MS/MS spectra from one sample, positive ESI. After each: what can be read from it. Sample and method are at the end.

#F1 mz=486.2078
* 53.0389   4.82 = C4H5+
* 69.0334   6.27 = C4H5O+
* 70.0651   47.58 = C4H8N+
* 71.0490   5.71 = C4H7O+
* 72.0806   10.97 = C4H10N+
* 81.0335   30.40 = C5H5O+
* 83.0492   4.21 = C5H7O+
* 84.0808   7.76 = C5H10N+
* 86.0963   29.54 = C5H12N+
* 99.0439   11.02 = C5H7O2+
* 103.0387   5.01 = C4H7O3+
* 109.0284   11.47 = C6H5O2+
* 110.0710   7.21 = C5H8N3+
* 117.0553   4.57 = C5H9O3+
* 120.0807   39.82 = C8H10N+
* 121.0838   4.21
* 147.0916   7.39 = C9H11N2+
* 173.0713   6.56 = C10H9N2O+
* 175.0868   9.91 = C10H11N2O+
* 191.0812   100.00 = C10H11N2O2+
* 289.1183   7.01 = C15H17N2O4+ loss of C6H15NO6
* 307.1282   37.92 = C15H19N2O5+ loss of C6H13NO5
* 325.1382   34.64 = C15H21N2O6+ loss of C6H11NO4
* 331.1277   5.73
* 333.1496   4.67 = C10H25N2O10+ loss of C11H7N
* 349.1388   12.29 = C17H21N2O6+ loss of C4H11NO4
* 389.1692   6.02 = C20H25N2O6+ loss of CH7NO4
* 415.1501   9.27 = C21H23N2O7+ loss of H9NO3
* 433.1599   18.63 = C21H25N2O8+ loss of 2 H2O + NH3
* 451.1701   29.79 = C21H27N2O9+ loss of H2O + NH3
* 468.2085   6.05
ID: Ion C21H32N3O10+, likely [M+NH4]+ of C21H28N2O10; structure open. RT 252 s.

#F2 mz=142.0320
* 70.0651   63.72 = C4H8N+ loss of C2OS
* 72.9371   5.26
* 87.0262   25.83 = C4H7S+ loss of C2HNO
* 114.0371   100.00 = C5H8NS+ loss of CO
* 118.9674   8.54
* 131.9742   4.48
* 142.0320   72.22 = C6H8NOS+ (precursor)
ID: Best ion formula, uncertain: C6H8NOS+. RT 262 s.

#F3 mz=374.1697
* 70.0651   49.58 = C4H8N+
* 84.0443   14.04 = C4H6NO+
* 86.0963   9.38 = C5H12N+
* 116.0705   100.00 = C5H10NO2+
* 120.0807   39.82 = C8H10N+
* 186.0910   4.75 = C12H12NO+ loss of C7H12N2O4
* 231.1127   13.17 = C13H15N2O2+ loss of C6H9NO3
ID: [M+H]+ of C19H23N3O5; a weak lead is O=C1CCC(C(=O)NC(Cc2ccccc2)C(=O)N2CCCC2C(=O)O)N1 or something close to it. RT 262 s.
Possible structures (probability): O=C1CCC(C(=O)NC(Cc2ccccc2)C(=O)N2CCCC2C(=O)O)N1 as [M+H]+: 61%; Glu-Phe-Pro, NC(CCC(=O)O)C(=O)NC(Cc1ccccc1)C(=O)N1CCCC1C(=O)O as [M+H-H2O]+: 8%; other: 31%

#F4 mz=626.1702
* 70.0651   100.00
* 86.0962   40.75
* 89.0381   5.90 = C7H5+
* 117.0333   21.46 = C8H5O+
* 120.0806   5.79
* 127.0866   7.71
* 136.0758   4.44
* 145.0282   56.84 = C9H5O2+
* 149.0591   11.79 = C9H9O2+
* 153.1019   7.36
* 155.0813   34.20
* 177.0544   94.38 = C10H9O3+
* 181.0491   19.51 = C9H9O4+
* 184.1078   8.06
* 187.1437   5.03
* 207.0649   5.45 = C11H11O4+
* 212.1025   37.87
* 215.1388   8.83
* 297.1913   18.26
* 325.1869   13.00 = C17H27NO5+•
* 410.2764   4.73
* 438.2691   10.05
* 551.3552   9.82
ID: Best ion formula, uncertain: C27H32NO16+. RT 269 s.

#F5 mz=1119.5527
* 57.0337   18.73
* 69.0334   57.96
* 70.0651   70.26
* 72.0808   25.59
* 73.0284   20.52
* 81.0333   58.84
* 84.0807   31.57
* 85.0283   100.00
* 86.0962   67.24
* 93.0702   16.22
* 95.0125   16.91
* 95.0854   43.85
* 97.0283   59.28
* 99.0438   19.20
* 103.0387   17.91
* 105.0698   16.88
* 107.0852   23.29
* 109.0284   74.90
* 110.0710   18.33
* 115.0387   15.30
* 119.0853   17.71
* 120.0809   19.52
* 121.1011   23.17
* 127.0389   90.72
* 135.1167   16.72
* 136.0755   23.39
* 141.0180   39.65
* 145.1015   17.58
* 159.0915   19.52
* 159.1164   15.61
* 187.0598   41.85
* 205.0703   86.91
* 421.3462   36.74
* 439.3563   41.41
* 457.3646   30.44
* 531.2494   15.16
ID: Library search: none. Formula: undetermined. Low-mass fragments fit 159.1164 C12H15+, 159.0915 C10H11N2+, 145.1015 C11H13+, 141.0180 C6H5O4+, 136.0755 C8H10NO+, 135.1167 C10H15+, 127.0389 C6H7O3+, 121.1011 C9H13+, 120.0809 C8H10N+, 119.0853 C9H11+, 115.0387 C5H7O3+, 110.0710 C5H8N3+, 109.0284 C6H5O2+, 107.0852 C8H11+, 105.0698 C8H9+, 103.0387 C4H7O3+, 99.0438 C5H7O2+, 97.0283 C5H5O2+, 95.0854 C7H11+, 95.0125 C5H3O2+, 93.0702 C7H9+, 86.0962 C5H12N+, 85.0283 C4H5O2+, 84.0807 C5H10N+, 81.0333 C5H5O+, 73.0284 C3H5O2+, 72.0808 C4H10N+, 70.0651 C4H8N+, 69.0334 C4H5O+, 57.0337 C3H5O+. Possible markers: 159.0915 (tryptophan immonium), 136.0755 (tyrosine immonium), 120.0809 (phenylalanine immonium). RT 289 s.

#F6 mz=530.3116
* 55.0546   9.53 = C4H7+
* 67.0543   8.80 = C5H7+
* 69.0700   7.50 = C5H9+
* 72.0807   7.71 = C4H10N+
* 79.0541   8.33 = C6H7+
* 81.0699   12.06 = C6H9+
* 85.0283   6.27 = C4H5O2+
* 86.0962   9.75 = C5H12N+
* 91.0544   7.44 = C7H7+
* 93.0699   10.60 = C7H9+
* 95.0852   17.90 = C7H11+
* 105.0699   15.23 = C8H9+
* 107.0849   6.94 = C8H11+
* 109.1007   6.60 = C8H13+
* 121.1011   9.08 = C9H13+
* 124.0427   100.00 = C3H10NO2S+
* 145.1008   8.36 = C11H13+
* 147.1167   6.71 = C11H15+
* 157.1011   10.39 = C12H13+
* 159.0916   6.79
* 161.1335   5.81
* 183.1169   7.33 = C14H15+
* 206.0846   15.47 = C8H16NO3S+
* 209.1321   6.00 = C16H17+
* 211.1481   7.79 = C16H19+
* 213.1621   6.75
* 272.1748   9.64
* 293.2253   6.23
* 300.1701   12.27
* 300.2390   6.27
* 307.2404   6.16
* 335.2363   32.32 = C24H31O+ loss of C3H17NO6S
* 353.2460   19.91 = C24H33O2+ loss of C3H15NO5S
* 458.2704   18.21 = C27H40NO3S+ loss of H8O4
* 476.2818   31.86 = C27H42NO4S+ loss of 3 H2O
* 512.3004   16.11
ID: Ion C27H48NO7S+, likely [M+H]+ of C27H47NO7S; structure open. Class: Steroids and steroid derivatives. RT 296 s.

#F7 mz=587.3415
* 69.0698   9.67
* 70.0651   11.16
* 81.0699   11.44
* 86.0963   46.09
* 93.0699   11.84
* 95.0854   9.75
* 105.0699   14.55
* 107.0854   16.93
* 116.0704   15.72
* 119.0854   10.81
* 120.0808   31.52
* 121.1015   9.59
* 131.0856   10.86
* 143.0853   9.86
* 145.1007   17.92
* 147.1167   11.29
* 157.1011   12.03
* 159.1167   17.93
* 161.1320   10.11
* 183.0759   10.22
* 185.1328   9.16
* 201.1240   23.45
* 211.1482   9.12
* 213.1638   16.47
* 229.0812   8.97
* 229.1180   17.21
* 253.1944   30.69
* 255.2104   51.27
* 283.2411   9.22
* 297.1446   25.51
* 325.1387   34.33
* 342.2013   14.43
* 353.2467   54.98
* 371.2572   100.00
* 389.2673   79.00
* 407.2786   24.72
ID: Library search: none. Formula: undetermined. Losses from the precursor: C6H12O6 to 407.2786. Low-mass fragments fit 161.1320 C12H17+, 159.1167 C12H15+, 157.1011 C12H13+, 147.1167 C11H15+, 145.1007 C11H13+, 143.0853 C11H11+, 131.0856 C10H11+, 121.1015 C9H13+, 120.0808 C8H10N+, 119.0854 C9H11+, 116.0704 C5H10NO2+, 107.0854 C8H11+, 105.0699 C8H9+, 95.0854 C7H11+, 93.0699 C7H9+, 86.0963 C5H12N+, 81.0699 C6H9+, 70.0651 C4H8N+, 69.0698 C5H9+. Possible markers: 120.0808 (phenylalanine immonium), 86.0963 (leucine or isoleucine immonium). RT 304 s.

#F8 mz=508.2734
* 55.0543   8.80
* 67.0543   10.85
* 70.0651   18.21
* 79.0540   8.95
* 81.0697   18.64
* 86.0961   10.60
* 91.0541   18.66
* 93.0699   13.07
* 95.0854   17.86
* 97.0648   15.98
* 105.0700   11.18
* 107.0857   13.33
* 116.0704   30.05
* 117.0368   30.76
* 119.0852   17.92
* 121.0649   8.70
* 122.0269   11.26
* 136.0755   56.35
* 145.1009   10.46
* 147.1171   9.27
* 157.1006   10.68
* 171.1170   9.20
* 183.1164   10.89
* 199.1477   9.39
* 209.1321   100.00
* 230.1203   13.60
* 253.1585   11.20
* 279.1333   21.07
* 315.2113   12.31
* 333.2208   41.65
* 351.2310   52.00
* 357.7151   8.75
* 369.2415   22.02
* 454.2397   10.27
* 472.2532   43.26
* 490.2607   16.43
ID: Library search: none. Candidate ion formulas, none certain: C27H42NO6S+, score 0.15. Losses from the precursor: 2 H2O to 472.2532. Low-mass fragments fit 171.1170 C13H15+, 157.1006 C12H13+, 147.1171 C11H15+, 145.1009 C11H13+, 136.0755 C8H10NO+, 121.0649 C8H9O+, 119.0852 C9H11+, 116.0704 C5H10NO2+, 107.0857 C8H11+, 105.0700 C8H9+, 97.0648 C6H9O+, 95.0854 C7H11+, 93.0699 C7H9+, 91.0541 C7H7+, 86.0961 C5H12N+, 81.0697 C6H9+, 79.0540 C6H7+, 70.0651 C4H8N+, 67.0543 C5H7+, 55.0543 C4H7+. Possible markers: 136.0755 (tyrosine immonium), 91.0541 (benzyl or tropylium), 70.0651 (proline immonium). RT 312 s.

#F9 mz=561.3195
* 55.0545   6.51 = C4H7+
* 67.0543   4.93 = C5H7+
* 81.0699   7.79 = C6H9+
* 93.0698   12.11 = C7H9+
* 95.0854   7.54 = C7H11+
* 105.0700   5.37 = C8H9+
* 107.0855   5.73 = C8H11+
* 119.0853   8.10 = C9H11+
* 122.0271   34.67 = C3H8NO2S+
* 123.0805   5.54 = C8H11O+
* 125.0967   4.75 = C8H13O+
* 133.1007   4.33 = C10H13+
* 145.1012   7.32 = C11H13+
* 157.1012   6.66 = C12H13+
* 171.1167   12.72 = C13H15+
* 183.1162   5.32 = C14H15+
* 195.1169   4.22
* 197.1335   5.47
* 199.1484   5.40 = C15H19+
* 209.1322   16.53
* 211.1477   5.54 = C16H19+
* 213.8044   4.78
* 223.1483   5.65 = C17H19+
* 235.1466   4.91 = C10H23N2O2S+
* 265.1939   4.12
* 291.2070   4.78 = C17H27N2O2+
* 305.2292   4.06 = C20H33S+
* 311.3663   4.20
* 315.2095   6.65 = C16H31N2O2S+
* 323.2364   8.58 = C15H35N2O3S+
* 333.2207   17.80
* 351.2303   26.22
* 472.2497   18.57 = C27H38NO4S+ loss of H11NO4
* 490.2616   100.00 = C27H40NO5S+ loss of H9NO3
* 508.2753   6.13
* 526.2839   12.08 = C27H44NO7S+ loss of H2O + NH3
ID: Best ion formula, uncertain: C27H49N2O8S+. RT 315 s.
Possible structures for C27H45NO8S [M+NH4]+ (probability): CC(CCC(=O)C(=O)NCCS(=O)(=O)O)C1CCC2C3C(O)CC4CC(O)CCC4(C)C3CC(O)C12C: 10%; other: 90%

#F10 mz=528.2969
* 55.0544   7.32 = C4H7+
* 67.0543   6.67 = C5H7+
* 81.0697   11.47 = C6H9+
* 85.0647   7.20 = C5H9O+
* 93.0700   7.51 = C7H9+
* 95.0853   8.59 = C7H11+
* 105.0697   9.19 = C8H9+
* 107.0160   6.65 = C3H7O2S+
* 107.0855   8.77 = C8H11+
* 122.0268   8.01 = C3H8NO2S+
* 124.0426   100.00 = C3H10NO2S+
* 143.0853   13.09 = C11H11+
* 145.1011   10.42 = C11H13+
* 157.1012   10.15 = C12H13+
* 159.1166   7.85 = C12H15+
* 169.1011   8.18 = C13H13+
* 171.1167   7.22 = C13H15+
* 183.1166   7.90 = C14H15+
* 197.1322   7.18 = C15H17+
* 199.1479   11.40 = C15H19+
* 209.1323   16.88 = C16H17+
* 227.1415   6.15
* 251.1794   17.42 = C19H23+
* 253.1948   9.33 = C19H25+
* 269.1893   21.15 = C19H25O+
* 271.2042   6.13
* 309.2212   6.14
* 331.0809   7.93
* 332.0855   6.01
* 333.2202   16.20 = C24H29O+ loss of C3H17NO6S
* 351.2316   14.14 = C24H31O2+ loss of C3H15NO5S
* 353.2484   6.16 = C24H33O2+ loss of C3H13NO5S
* 456.2563   11.63 = C27H38NO3S+ loss of H8O4
* 474.2666   21.14 = C27H40NO4S+ loss of 3 H2O
* 492.2765   24.24 = C27H42NO5S+ loss of 2 H2O
* 510.2881   11.07 = C27H44NO6S+ loss of H2O
ID: Ion C27H46NO7S+, likely [M+H]+ of C27H45NO7S; structure open. RT 317 s.

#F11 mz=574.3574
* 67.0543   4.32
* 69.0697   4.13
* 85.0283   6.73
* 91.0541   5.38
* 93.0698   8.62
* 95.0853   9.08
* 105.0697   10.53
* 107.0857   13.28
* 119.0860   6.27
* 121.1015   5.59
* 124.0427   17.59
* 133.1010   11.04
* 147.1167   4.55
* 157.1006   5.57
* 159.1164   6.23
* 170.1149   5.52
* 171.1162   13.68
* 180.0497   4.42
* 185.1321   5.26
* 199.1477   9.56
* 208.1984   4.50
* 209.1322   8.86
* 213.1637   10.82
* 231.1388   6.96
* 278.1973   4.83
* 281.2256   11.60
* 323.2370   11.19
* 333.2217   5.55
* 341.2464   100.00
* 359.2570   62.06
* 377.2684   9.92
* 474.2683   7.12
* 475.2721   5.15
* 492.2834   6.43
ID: Ion C29H52NO10+, likely [M+NH4]+ of C29H48O10; structure open. Much of the strong signal is not assigned to this ion. RT 321 s.

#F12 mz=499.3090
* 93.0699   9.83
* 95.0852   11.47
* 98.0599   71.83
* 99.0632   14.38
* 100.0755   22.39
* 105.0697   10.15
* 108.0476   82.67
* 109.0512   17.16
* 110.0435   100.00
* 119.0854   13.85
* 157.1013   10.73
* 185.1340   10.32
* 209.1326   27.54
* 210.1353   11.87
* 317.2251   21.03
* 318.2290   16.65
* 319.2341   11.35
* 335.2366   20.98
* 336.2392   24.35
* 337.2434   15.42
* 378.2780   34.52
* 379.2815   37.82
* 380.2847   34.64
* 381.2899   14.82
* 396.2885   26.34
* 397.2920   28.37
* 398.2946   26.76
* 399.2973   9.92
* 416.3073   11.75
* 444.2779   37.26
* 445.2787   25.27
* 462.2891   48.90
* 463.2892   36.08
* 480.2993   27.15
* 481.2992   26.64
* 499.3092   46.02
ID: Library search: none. Formula: undetermined. Losses from the precursor: H2O to 481.2992, 2 H2O to 463.2892, 3 H2O to 445.2787. Low-mass fragments fit 157.1013 C12H13+, 119.0854 C9H11+, 105.0697 C8H9+, 100.0755 C5H10NO+, 98.0599 C5H8NO+, 95.0852 C7H11+, 93.0699 C7H9+. RT 328 s.

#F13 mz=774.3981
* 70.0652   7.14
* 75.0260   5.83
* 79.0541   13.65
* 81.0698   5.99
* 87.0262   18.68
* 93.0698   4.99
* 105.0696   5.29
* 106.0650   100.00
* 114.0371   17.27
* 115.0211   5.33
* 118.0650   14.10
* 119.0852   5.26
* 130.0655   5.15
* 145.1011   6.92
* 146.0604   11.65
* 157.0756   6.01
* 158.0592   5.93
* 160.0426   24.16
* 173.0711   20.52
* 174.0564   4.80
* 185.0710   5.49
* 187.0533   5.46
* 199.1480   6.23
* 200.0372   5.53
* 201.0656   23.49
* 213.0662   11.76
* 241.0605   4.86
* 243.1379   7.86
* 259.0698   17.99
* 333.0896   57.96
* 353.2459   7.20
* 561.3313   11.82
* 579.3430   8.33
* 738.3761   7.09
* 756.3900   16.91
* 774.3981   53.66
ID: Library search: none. Formula: undetermined. Low-mass fragments fit 157.0756 C10H9N2+, 145.1011 C11H13+, 130.0655 C9H8N+, 119.0852 C9H11+, 118.0650 C8H8N+, 106.0650 C7H8N+, 105.0696 C8H9+, 81.0698 C6H9+, 79.0541 C6H7+, 70.0652 C4H8N+. RT 335 s.

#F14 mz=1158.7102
* 67.0544   4.49 = C5H7+
* 70.0651   10.71 = C4H8N+
* 72.0806   5.16 = C4H10N+
* 81.0698   6.22 = C6H9+
* 84.0443   4.68 = C4H6NO+
* 84.0807   8.67 = C5H10N+
* 86.0964   5.76 = C5H12N+
* 95.0855   6.04 = C7H11+
* 105.0698   5.76 = C8H9+
* 107.0854   8.45 = C8H11+
* 110.0712   4.90
* 119.0854   6.85 = C9H11+
* 120.0807   6.24 = C8H10N+
* 129.1029   4.48
* 131.0853   5.48 = C10H11+
* 133.1013   4.63 = C10H13+
* 145.1013   9.40 = C11H13+
* 147.1163   5.16 = C11H15+
* 159.1169   9.33 = C12H15+
* 183.1167   4.07 = C14H15+
* 211.1486   4.45 = C16H19+
* 213.1634   8.98 = C16H21+
* 227.1418   4.41 = C16H19O+
* 245.1523   5.21
* 261.1859   4.02
* 337.2534   4.18 = C24H33O+
* 355.2624   100.00 = C24H35O2+
* 373.2729   66.99 = C24H37O3+
* 391.2824   19.19 = C24H39O4+
* 571.3475   10.45
* 978.5579   4.17
ID: [2M+NH4]+ of C30H50O10; a weak lead is CC(CCC(=O)O)C1CCC2C3C(O)CC4CC(OC5OC(CO)C(O)C(O)C5O)CCC4(C)C3CC(O)C12C or something close to it. Another ion of the same compound would help confirm this. RT 339 s.

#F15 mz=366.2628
* 55.0545   4.76 = C4H7+
* 60.0810   13.04 = C3H10N+
* 67.0543   5.93 = C5H7+
* 79.0540   6.15 = C6H7+
* 81.0700   8.03 = C6H9+
* 85.0283   100.00 = C4H5O2+
* 91.0637   5.23
* 93.0699   6.66 = C7H9+
* 95.0854   6.08 = C7H11+
* 107.0856   6.23 = C8H11+
* 121.1010   5.11 = C9H13+
* 144.1016   4.33 = C7H14NO2+
* 157.0502   4.47 = C7H9O4+
* 366.2635   59.91 = C21H36NO4+ (precursor)
ID: Tentatively the lipid CAR 14:3 (C21H35NO4, [M+H]+). RT 357 s.

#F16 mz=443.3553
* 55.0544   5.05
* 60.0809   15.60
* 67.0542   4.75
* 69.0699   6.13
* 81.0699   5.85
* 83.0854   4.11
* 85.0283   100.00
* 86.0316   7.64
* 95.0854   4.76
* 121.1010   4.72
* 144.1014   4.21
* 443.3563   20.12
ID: Best ion formula, uncertain: C25H48NO5+. What was isolated is the M+1 isotope of that ion. RT 366 s.

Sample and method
Species: Mus musculus
MS platform: Q Exactive
Material: cecum
Extract: 70% methanol
Title: BAAT knockout mouse metabolome
Accession: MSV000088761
